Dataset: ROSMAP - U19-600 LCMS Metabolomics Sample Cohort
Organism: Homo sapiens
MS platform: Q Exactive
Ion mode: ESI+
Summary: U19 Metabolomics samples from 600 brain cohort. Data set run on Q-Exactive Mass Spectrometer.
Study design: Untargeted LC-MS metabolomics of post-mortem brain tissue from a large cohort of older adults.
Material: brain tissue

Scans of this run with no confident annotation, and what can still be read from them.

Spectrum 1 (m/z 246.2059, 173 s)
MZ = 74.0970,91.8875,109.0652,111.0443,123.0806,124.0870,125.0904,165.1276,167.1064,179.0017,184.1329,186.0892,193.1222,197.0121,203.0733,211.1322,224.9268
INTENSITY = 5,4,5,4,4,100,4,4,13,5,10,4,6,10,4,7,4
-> Ion formula probably C13H28NO3+. This scan alone may not settle the call.

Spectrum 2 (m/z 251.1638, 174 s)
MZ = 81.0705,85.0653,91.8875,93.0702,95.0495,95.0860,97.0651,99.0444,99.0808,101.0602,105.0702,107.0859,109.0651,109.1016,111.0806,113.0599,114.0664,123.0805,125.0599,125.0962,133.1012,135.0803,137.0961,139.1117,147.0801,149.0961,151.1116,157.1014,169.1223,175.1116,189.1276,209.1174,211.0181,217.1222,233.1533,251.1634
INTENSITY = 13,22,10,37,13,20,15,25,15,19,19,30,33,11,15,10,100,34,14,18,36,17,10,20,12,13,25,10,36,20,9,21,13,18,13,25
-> Precursor loses H2O to 233.1533, C3H6 to 209.1174. Main product ions: 169.1223 C10H17O2+, 133.1012 C10H13+, 123.0805 C8H11O+, 109.0651 C7H9O+, 107.0859 C8H11+, 93.0702 C7H9+. The ion is C15H23O3+. Confidence 1.00.

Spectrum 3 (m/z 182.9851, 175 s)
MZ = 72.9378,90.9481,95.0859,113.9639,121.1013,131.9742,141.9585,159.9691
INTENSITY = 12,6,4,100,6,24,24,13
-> Reads as inorganic or metal-containing ion. Confidence 0.80.

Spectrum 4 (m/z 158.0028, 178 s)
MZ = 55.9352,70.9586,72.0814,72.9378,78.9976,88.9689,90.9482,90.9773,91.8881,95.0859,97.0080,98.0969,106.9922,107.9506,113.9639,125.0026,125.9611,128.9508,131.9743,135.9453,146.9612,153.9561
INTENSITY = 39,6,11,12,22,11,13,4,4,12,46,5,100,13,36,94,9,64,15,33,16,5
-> Likely iron adduct ion: FeC5H10O2+. This scan alone may not settle the call. Confidence 0.95.

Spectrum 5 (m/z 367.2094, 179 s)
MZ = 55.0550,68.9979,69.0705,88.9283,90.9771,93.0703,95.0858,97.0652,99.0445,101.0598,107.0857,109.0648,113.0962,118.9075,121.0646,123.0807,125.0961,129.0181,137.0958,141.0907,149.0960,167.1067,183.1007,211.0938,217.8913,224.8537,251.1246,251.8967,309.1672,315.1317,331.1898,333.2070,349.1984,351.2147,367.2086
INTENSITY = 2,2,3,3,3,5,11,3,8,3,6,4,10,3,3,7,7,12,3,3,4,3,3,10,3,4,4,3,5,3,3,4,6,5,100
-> Precursor loses 2 H2O to 331.1898. Ion formula probably C18H32NaO6+. This scan alone may not settle the call. Confidence 0.68.

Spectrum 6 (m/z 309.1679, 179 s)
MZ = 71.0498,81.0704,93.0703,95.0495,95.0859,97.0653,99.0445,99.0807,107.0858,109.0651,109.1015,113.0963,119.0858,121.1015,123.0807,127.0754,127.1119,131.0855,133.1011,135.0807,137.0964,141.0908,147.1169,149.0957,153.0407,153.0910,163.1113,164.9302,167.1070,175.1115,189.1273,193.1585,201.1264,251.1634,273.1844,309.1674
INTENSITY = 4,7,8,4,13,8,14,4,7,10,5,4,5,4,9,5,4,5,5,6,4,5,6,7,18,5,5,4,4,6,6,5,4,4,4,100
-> Precursor loses C6H10O4 to 163.1113. Ion formula probably C15H26NaO5+. This ion alone may not settle the call. Confidence 0.71.

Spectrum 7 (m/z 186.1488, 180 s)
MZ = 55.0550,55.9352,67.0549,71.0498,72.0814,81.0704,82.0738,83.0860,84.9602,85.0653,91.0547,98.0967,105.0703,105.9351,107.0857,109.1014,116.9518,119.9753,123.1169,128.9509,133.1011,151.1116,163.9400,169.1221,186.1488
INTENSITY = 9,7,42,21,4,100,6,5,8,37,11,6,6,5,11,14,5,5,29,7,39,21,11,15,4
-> Precursor loses NH3 to 169.1221, H2O + NH3 to 151.1116. Fragment formulas: 133.1011 C10H13+, 85.0653 C5H9O+, 81.0704 C6H9+, 67.0549 C5H7+. C10H20NO2+; most likely C10H16O2 as [M+NH4]+. No structure assigned. Confidence 0.80.

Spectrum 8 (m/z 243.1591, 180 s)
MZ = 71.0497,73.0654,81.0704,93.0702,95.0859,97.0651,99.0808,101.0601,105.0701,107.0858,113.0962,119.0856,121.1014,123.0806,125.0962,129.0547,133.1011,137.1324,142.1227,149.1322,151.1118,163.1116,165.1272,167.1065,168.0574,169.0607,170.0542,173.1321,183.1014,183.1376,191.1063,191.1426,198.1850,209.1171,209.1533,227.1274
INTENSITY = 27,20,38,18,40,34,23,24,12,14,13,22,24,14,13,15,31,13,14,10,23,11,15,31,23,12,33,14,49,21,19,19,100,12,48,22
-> Precursor loses C2H4O2 to 183.1376. Main product ions: 183.1014 C10H15O3+, 95.0859 C7H11+. C13H23O4+; most likely C13H22O4 as [M+H]+. No structure assigned. Confidence 0.80.

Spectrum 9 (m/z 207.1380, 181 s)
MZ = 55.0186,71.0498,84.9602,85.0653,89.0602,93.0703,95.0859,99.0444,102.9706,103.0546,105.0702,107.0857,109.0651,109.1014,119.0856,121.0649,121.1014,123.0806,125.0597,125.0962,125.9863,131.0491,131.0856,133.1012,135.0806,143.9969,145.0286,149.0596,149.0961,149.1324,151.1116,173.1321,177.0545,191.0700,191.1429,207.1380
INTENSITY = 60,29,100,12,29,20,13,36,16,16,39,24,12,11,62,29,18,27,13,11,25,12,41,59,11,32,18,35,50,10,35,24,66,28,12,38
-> Fragments: 133.1012 C10H13+, 119.0856 C9H11+, 55.0186 C3H3O+. The ion is C13H19O2+. Confidence 1.00.

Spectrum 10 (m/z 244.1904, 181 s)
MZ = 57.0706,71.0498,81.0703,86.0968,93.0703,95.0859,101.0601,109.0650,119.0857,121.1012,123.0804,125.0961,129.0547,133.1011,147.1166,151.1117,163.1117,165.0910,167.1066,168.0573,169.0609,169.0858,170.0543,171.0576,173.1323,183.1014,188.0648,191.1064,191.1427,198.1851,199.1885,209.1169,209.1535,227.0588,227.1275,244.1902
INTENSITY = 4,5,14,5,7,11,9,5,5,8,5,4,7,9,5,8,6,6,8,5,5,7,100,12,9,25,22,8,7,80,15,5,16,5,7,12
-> Precursor loses H2O + NH3 to 209.1535, CH2O2 to 198.1851. The ion is C13H26NO3+. Much of the strong signal is not assigned to this ion.

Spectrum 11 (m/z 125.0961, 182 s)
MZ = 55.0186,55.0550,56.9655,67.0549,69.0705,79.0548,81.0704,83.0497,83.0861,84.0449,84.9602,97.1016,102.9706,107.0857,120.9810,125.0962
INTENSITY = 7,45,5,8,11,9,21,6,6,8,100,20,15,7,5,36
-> Precursor loses CO to 97.1016. Peaks explained: 97.1016 C7H13+, 81.0704 C6H9+, 79.0548 C6H7+, 69.0705 C5H9+, 67.0549 C5H7+, 55.0550 C4H7+. C8H13O+; most likely C8H12O as [M+H]+. No structure assigned.

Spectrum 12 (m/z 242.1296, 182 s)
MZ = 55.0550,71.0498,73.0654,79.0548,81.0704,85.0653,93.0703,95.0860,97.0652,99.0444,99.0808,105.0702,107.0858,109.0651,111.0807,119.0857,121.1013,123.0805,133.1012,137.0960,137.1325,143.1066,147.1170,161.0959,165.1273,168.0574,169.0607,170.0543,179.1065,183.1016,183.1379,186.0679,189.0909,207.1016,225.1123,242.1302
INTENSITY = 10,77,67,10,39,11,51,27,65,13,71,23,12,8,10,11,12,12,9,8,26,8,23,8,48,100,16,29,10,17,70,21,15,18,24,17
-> Precursor loses C4H8 to 186.0679. Low-mass fragments fit 165.1273 C11H17O+, 147.1170 C11H15+, 137.1325 C10H17+, 99.0808 C6H11O+, 97.0652 C6H9O+, 95.0860 C7H11+, 93.0703 C7H9+, 81.0704 C6H9+. Formula: undetermined. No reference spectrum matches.

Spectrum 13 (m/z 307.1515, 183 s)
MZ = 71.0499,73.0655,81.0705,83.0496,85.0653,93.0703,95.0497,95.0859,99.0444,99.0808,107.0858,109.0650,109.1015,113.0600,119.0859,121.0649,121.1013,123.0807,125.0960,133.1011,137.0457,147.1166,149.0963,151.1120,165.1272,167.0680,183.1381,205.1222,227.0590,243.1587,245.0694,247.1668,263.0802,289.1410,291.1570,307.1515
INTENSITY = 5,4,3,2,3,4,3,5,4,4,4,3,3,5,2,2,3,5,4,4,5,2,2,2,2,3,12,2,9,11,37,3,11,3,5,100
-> Fragment formulas: 243.1587 C13H23O4+, 183.1381 C11H19O2+, 123.0807 C8H11O+, 113.0600 C6H9O2+, 95.0859 C7H11+, 71.0499 C4H7O+. C15H24NaO5+; most likely C15H24O5 as [M+Na]+. No structure assigned.

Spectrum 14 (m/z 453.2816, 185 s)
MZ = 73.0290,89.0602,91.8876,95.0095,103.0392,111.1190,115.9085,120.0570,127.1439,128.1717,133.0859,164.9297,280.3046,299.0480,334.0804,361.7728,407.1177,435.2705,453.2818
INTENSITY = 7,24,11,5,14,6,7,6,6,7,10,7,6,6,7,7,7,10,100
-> Low-mass fragments fit 133.0859 C6H13O3+, 103.0392 C4H7O3+, 89.0602 C4H9O2+. Formula: undetermined. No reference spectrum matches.

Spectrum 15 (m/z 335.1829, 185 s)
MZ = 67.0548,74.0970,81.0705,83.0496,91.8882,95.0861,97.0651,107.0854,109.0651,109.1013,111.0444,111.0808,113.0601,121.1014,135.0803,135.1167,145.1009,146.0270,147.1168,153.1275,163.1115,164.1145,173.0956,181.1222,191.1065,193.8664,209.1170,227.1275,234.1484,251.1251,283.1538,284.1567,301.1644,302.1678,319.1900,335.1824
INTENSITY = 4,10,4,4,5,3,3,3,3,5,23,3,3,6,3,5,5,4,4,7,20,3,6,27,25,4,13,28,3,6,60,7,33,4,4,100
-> C17H28NaO5+; most likely C17H28O5 as [M+Na]+. No structure assigned. This scan alone may not settle the call. Confidence 0.71.
Possible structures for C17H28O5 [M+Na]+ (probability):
  Arteether, CCOC1OC2OC3(C)CCC4C(C)CCC(C1C)C24OO3: 24%
  not listed: 76%

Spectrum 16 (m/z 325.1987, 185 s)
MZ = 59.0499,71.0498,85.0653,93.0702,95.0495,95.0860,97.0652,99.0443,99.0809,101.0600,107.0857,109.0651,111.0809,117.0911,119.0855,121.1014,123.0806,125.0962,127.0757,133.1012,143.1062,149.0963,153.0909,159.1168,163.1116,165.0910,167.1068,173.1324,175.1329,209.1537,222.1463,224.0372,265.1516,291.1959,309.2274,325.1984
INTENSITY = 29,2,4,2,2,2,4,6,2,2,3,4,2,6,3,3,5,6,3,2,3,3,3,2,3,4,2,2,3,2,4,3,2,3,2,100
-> Ion formula probably C16H30NaO5+. This ion alone may not settle the call. Confidence 0.52.
